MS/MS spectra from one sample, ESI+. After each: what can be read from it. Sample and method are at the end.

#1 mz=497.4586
57.0709:56 "C4H9+";
59.0614:100;
71.0865:63 "C5H11+";
85.1020:38 "C6H13+";
101.0605:24 "C5H9O2+";
111.0448:25 "C6H7O2+";
129.0551:29 "C6H9O3+";
147.0658:23 "C6H11O4+";
184.0737:17;
297.2439:9 "C18H33O3+"
Annotation: Ion formula C31H61O4+; adduct and structure open. (p = 0.95). tR 7.8 min.

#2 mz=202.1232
173.0841:1;
174.0919:44 "C11H12NO+ loss of C2H4";
175.0954:4;
202.1233:100 "C13H16NO+ precursor"
Annotation: Tentatively 6-ethoxy-2,4-dimethylquinoline, CCOc1ccc2nc(C)cc(C)c2c1 (C13H15NO, [M+H]+). (p = 0.67). tR 7.5 min.
Possible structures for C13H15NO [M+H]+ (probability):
67% 6-ethoxy-2,4-dimethylquinoline, CCOc1ccc2nc(C)cc(C)c2c1
33% not listed

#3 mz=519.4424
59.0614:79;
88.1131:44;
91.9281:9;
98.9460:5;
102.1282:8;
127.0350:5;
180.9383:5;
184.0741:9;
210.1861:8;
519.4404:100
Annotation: Tentative composition C31H60NaO4+. Another ion of the same compound would help confirm this. Much of the strong signal is not assigned to this ion. tR 7.7 min.

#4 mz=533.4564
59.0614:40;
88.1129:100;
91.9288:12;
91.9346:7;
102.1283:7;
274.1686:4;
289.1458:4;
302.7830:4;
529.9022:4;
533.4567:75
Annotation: Ion formula C32H62NaO4+; adduct and structure open. Another ion of the same compound would help confirm this. Much of the strong signal is not assigned to this ion. tR 7.8 min.

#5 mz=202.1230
173.0843:2;
174.0919:43 "C11H12NO+ loss of C2H4";
175.0954:4;
202.1233:100 "C13H16NO+ precursor"
Annotation: Tentatively 6-ethoxy-2,4-dimethylquinoline, CCOc1ccc2nc(C)cc(C)c2c1 (C13H15NO, [M+H]+). Class: Quinolines and derivatives. (p = 0.67). tR 7.7 min.
Possible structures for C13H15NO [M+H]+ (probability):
67% 6-ethoxy-2,4-dimethylquinoline, CCOc1ccc2nc(C)cc(C)c2c1
33% not listed

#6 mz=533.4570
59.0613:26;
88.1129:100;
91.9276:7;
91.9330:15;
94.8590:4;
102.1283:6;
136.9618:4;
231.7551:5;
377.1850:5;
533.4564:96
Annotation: Ion formula C32H62NaO4+; adduct and structure open. Another ion of the same compound would help confirm this. Much of the strong signal is not assigned to this ion. tR 7.4 min.

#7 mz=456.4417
59.0615:36;
88.0765:18 "C4H10NO+";
88.1127:11 "C5H14N+";
91.9293:12;
228.2329:66 "C14H30NO+";
255.2324:53 "C16H31O2+";
256.2371:11;
256.2633:16 "C16H34NO+";
415.2732:10;
456.4425:100 "C28H58NO3+ precursor"
Annotation: Tentative composition C28H58NO3+. (p = 0.65). tR 7.7 min.

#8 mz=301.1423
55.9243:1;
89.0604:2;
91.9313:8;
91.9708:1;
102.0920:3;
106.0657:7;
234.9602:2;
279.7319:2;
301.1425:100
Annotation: By mass alone: 106.0657 C7H8N+, 89.0604 C4H9O2+. Possible markers: 89.0604 (polyethylene glycol unit). No confident formula. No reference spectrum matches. tR 7.5 min.

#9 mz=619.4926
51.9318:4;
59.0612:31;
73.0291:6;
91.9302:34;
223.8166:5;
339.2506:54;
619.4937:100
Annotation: By mass alone: 73.0291 C3H5O2+, 59.0612 C2H7N2+. No confident formula. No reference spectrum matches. tR 7.8 min.

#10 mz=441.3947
57.0709:26 "C4H9+";
59.0614:100;
71.0865:37 "C5H11+";
85.1018:15 "C6H13+";
91.9274:7;
91.9336:18;
101.0603:32 "C5H9O2+";
111.0447:25 "C6H7O2+";
129.0551:27 "C6H9O3+";
147.0662:14 "C6H11O4+"
Annotation: Ion C27H53O4+, likely [M+H]+ of C27H52O4; structure open. (p = 0.88). tR 7.7 min.
Possible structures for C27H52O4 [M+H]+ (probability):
14% CCCCCCCCCCCCCOC(=O)CCCCC(=O)OCCCCCCCC (in silico)
86% not listed

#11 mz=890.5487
86.0973:19 "C5H12N+";
91.9320:14;
125.0004:12;
184.0740:100;
890.5430:12
Annotation: Tentative composition C47H82NNaO11P+. Another ion of the same compound would help confirm this. (p = 0.65). tR 7.5 min.

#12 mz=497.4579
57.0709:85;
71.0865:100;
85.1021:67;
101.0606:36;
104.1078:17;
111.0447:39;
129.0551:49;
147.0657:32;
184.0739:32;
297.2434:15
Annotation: By mass alone: 104.1078 C5H14NO+, 85.1021 C6H13+, 71.0865 C5H11+, 57.0709 C4H9+. Possible markers: 104.1078 (choline). No confident formula. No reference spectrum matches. tR 7.5 min.

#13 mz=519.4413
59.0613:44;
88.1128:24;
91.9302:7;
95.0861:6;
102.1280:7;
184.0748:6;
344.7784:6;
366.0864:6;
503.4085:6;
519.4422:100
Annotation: Ion formula C31H60NaO4+; adduct and structure open. Another ion of the same compound would help confirm this. tR 7.4 min.

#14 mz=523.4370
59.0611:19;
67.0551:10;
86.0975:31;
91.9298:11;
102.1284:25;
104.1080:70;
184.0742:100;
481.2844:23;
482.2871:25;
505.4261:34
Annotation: By mass alone: 104.1080 C5H14NO+, 102.1284 C6H16N+, 86.0975 C5H12N+, 67.0551 C5H7+, 59.0611 C2H7N2+. Possible markers: 104.1080 (choline). No confident formula. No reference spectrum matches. tR 7.5 min.

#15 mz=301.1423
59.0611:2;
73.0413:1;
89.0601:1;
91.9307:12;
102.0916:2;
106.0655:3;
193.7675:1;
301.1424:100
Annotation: By mass alone: 106.0655 C7H8N+, 89.0601 C4H9O2+, 73.0413 C2H5N2O+, 59.0611 C2H7N2+. No confident formula. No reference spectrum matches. tR 7.8 min.

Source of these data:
Source: Homo sapiens
Mass spectrometer: Q-Exactive
Preparation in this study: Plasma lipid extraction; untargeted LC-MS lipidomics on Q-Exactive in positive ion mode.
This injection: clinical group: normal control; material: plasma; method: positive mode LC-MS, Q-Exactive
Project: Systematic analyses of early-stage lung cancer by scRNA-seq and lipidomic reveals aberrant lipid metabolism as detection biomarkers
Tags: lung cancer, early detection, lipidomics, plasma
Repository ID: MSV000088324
